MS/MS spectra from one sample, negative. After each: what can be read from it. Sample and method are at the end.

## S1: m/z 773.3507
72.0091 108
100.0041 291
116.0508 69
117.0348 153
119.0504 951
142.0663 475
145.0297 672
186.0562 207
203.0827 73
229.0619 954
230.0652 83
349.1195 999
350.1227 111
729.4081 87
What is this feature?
Small ions: 142.0663 C10H8N-, 119.0504 C8H7O-, 116.0508 C8H6N-, 100.0041 C3H2NO3-, 72.0091 C2H2NO2-. No formula scored well. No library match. CE 27.5.

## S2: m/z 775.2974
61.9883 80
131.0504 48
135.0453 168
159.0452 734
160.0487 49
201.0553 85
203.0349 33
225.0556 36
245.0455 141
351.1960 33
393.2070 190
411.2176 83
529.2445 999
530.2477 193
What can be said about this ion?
Tentative composition C42H47O14-. (p = 0.60). CE 27.5.
Assigned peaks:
  529.2445 C29H37O9-
  245.0455 C13H9O5-
  159.0452 C10H7O2-
  135.0453 C8H7O2-
  131.0504 C9H7O-

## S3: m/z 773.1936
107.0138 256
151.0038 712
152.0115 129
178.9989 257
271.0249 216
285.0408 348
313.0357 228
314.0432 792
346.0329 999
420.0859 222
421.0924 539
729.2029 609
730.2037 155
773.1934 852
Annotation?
Tentative composition C36H37O19-. (p = 0.59). CE 27.5.
Assigned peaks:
  773.1934 C36H37O19- precursor
  420.0859 C23H16O8-•
  314.0432 C16H10O7-•
  313.0357 C16H9O7-
  285.0408 C15H9O6-
  152.0115 C7H4O4-•

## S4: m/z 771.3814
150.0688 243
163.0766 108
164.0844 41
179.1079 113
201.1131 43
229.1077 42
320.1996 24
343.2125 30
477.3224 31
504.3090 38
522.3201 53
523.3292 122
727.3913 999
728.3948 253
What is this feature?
Tentative composition C38H59O16-. (p = 0.73). CE 27.5.
Assigned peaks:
  727.3913 C37H59O14- (CO2 lost)
  523.3292 C29H47O8-
  201.1131 C10H17O4-
  179.1079 C11H15O2-
  163.0766 C10H11O2-
  150.0688 C9H10O2-•

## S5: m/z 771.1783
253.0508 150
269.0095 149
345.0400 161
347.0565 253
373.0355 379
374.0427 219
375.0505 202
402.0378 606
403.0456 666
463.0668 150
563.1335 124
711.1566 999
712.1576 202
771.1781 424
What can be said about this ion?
Tentative composition C36H35O19-. CE 27.5.

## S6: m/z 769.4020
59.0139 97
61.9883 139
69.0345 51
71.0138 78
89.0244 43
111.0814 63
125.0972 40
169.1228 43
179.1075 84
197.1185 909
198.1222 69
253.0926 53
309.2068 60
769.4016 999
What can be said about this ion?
Small ions: 71.0138 C3H3O2-, 69.0345 C4H5O-, 59.0139 C2H3O2-. No formula scored well. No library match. CE 27.5.

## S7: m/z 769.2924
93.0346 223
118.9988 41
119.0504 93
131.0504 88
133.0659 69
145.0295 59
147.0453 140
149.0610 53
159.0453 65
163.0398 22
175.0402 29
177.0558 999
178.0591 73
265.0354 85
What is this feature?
Small ions: 133.0659 C9H9O-, 131.0504 C9H7O-, 93.0346 C6H5O-. No formula scored well. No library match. CE 27.5.

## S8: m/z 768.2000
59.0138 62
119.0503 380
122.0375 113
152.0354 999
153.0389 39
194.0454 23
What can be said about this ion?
Small ions: 152.0354 C7H6NO3-, 119.0503 C8H7O-, 59.0138 C2H3O2-. No formula scored well. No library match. CE 27.5.

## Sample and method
Source given for the study: Nephrolepis auriculata
MS platform: Q Exactive
Title: Reference metabolome of Nephrolepis auriculata, several tissues, redundant spectra removed
